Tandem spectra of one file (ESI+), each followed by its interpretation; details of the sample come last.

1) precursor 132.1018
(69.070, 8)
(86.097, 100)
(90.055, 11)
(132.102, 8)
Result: [M+H]+ of C6H13NO2; a weak lead is Leucine, CC(C)CC(N)C(=O)O or something close to it. Estimated probability 0.55. Observed at 30.3 min. Collision energy 53.
Candidates for C6H13NO2 [M+H]+, with the chance of each: Leucine, CC(C)CC(N)C(=O)O (0.55); Isoleucine, CCC(C)C(N)C(=O)O (0.06); not listed (0.39)
Peak formulas, by exact mass: 69.070 C5H9+; 86.097 C5H12N+; 90.055 C3H8NO2+; 132.102 precursor

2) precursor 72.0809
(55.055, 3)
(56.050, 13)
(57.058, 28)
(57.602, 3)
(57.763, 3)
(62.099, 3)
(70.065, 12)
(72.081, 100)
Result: The ion is C4H10N+. Estimated probability 1.00. Observed at 30.3 min. Collision energy 53.
Peak formulas, by exact mass: 55.055 C4H7+; 56.050 C3H6N+; 72.081 precursor

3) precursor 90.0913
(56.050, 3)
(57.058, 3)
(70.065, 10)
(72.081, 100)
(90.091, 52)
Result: [M+H]+ of C4H11NO; a weak lead is Dimethylethanolamine, CN(C)CCO or something close to it. Likely class: Organonitrogen compounds. Estimated probability 0.52. The spectrum may be mixed. Observed at 30.2 min. Collision energy 53.
Candidates for C4H11NO [M+H]+, with the chance of each: Dimethylethanolamine, CN(C)CCO (0.45); not listed (0.55)
Peak formulas, by exact mass: 72.081 C4H10N+; 90.091 precursor

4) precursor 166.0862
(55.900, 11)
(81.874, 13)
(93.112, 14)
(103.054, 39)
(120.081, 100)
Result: Likely formula C9H11NO2 ([M+H]+, ion C9H12NO2+). Estimated probability 0.90. Observed at 30.4 min. Collision energy 53.
Candidates for C9H11NO2 [M+H]+, with the chance of each: Phenylalanine, NC(Cc1ccccc1)C(=O)O (0.41); Atrolactamide, CC(O)(C(N)=O)c1ccccc1 (0.04); not listed (0.55)
Peak formulas, by exact mass: 103.054 C8H7+; 120.081 C8H10N+

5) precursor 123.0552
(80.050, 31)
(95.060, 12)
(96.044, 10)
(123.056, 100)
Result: [M+H]+ of C6H6N2O, probably Nicotinamide, NC(=O)c1cccnc1. Likely class: Pyridines and derivatives. Estimated probability 0.88. Observed at 30.4 min. Collision energy 53.
Candidates for C6H6N2O [M+H]+, with the chance of each: Nicotinamide, NC(=O)c1cccnc1 (0.88); Isonicotinamide, NC(=O)c1ccncc1 (0.04); not listed (0.08)
Peak formulas, by exact mass: 80.050 C5H6N+; 95.060 C5H7N2+; 96.044 C5H6NO+; 123.056 precursor

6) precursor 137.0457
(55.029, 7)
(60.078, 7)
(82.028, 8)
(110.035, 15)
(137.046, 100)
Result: [M+H]+ of C5H4N4O; best candidate, uncertain: Allopurinol, Oc1ncnc2n[nH]cc12. Likely class: Pyrazolopyrimidines. Estimated probability 0.63. Observed at 30.2 min. Collision energy 53.
Candidates for C5H4N4O [M+H]+, with the chance of each: Allopurinol, Oc1ncnc2n[nH]cc12 (0.63); 3H-pyrazolo[4,3-d]pyrimidin-7-ol, Oc1ncnc2c1N=NC2 (0.04); 1H-triazolo[1,5-c]pyrimidin-5-one, O=c1cc2cn[nH]n2cn1 (0.03); not listed (0.30)
Peak formulas, by exact mass: 55.029 C2H3N2+; 82.028 C4H4NO+; 110.035 C4H4N3O+; 137.046 precursor

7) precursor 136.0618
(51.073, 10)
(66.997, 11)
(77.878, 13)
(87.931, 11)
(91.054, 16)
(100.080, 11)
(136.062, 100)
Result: The ion is C5H6N5+. A better scan would help confirm this. Observed at 30.3 min. Collision energy 53.

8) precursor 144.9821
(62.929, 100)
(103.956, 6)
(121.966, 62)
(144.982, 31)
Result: Likely inorganic or metal-containing ion. Estimated probability 0.80. Observed at 30.3 min. Collision energy 53.

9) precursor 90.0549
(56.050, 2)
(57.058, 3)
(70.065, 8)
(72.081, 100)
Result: The ion is C3H8NO2+. Much of the strong signal is not assigned to this ion. Observed at 30.2 min. Collision energy 53.

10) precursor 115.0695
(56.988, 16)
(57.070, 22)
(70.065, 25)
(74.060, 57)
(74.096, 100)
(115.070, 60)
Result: Best ion formula, uncertain: C4H8N3O+. The selected precursor is its M+1 isotope peak. Observed at 30.2 min. Collision energy 53.

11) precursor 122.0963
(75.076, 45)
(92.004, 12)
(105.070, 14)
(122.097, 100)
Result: The ion is C8H12N+. The spectrum may be mixed. Observed at 30.2 min. Collision energy 53.

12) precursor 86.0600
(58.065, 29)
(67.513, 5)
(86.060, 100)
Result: Likely formula C4H7NO ([M+H]+, ion C4H8NO+). A better scan would help confirm this. Estimated probability 0.80. Observed at 30.3 min. Collision energy 53.
Candidates for C4H7NO [M+H]+, with the chance of each: 2-Pyrrolidinone, OC1=NCCC1 (0.11); 1-(aziridin-1-yl)ethanone, CC(=O)N1CC1 (0.05); Methacrylamide, C=C(C)C(N)=O (0.04); not listed (0.80)
Peak formulas, by exact mass: 58.065 C3H8N+; 86.060 precursor

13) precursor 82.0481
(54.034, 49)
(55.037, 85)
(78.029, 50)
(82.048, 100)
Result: The ion is C4H5N2+. The selected precursor is its M+1 isotope peak. Observed at 30.3 min. Collision energy 53.

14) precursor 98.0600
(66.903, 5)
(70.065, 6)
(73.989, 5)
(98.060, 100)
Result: The ion is C5H8NO+. Observed at 30.3 min. Collision energy 53.

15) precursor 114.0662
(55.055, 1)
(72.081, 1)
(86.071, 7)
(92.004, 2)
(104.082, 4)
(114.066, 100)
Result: Likely formula C4H7N3O ([M+H]+, ion C4H8N3O+). Observed at 30.3 min. Collision energy 53.

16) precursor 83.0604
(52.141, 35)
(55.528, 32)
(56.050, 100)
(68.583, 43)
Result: The ion is C4H7N2+. A better scan would help confirm this. Much of the strong signal is not assigned to this ion. Observed at 30.2 min. Collision energy 53.

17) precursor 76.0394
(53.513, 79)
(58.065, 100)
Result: Best ion formula, uncertain: C2H6NO2+. A better scan would help confirm this. Much of the strong signal is not assigned to this ion. Observed at 30.3 min. Collision energy 53.

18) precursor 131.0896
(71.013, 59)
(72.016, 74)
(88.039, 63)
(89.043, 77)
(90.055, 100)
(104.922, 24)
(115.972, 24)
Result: Likely formula C6H11NO2 ([M+H]+, ion C6H12NO2+). The selected precursor is its M+1 isotope peak. Estimated probability 0.89. Observed at 30.3 min. Collision energy 53.

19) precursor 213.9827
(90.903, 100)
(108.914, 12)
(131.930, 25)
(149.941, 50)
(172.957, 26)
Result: Likely inorganic or metal-containing ion. Estimated probability 0.80. Observed at 30.3 min. Collision energy 53.

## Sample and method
Mass spectrometer: Thermo Q Exactive Orbitrap
Preparation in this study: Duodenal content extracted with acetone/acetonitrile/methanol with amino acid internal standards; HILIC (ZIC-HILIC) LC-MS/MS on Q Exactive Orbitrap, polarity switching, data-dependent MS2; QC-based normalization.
Run type: pooled QC
Sample metadata: material: Duodenum; treatment group: Quality Control; sample source: Quality Control; chromatography: HILIC; Merck SeQuant ZIC-HILIC (150 x 2.1 mm, 5 µm)
Study: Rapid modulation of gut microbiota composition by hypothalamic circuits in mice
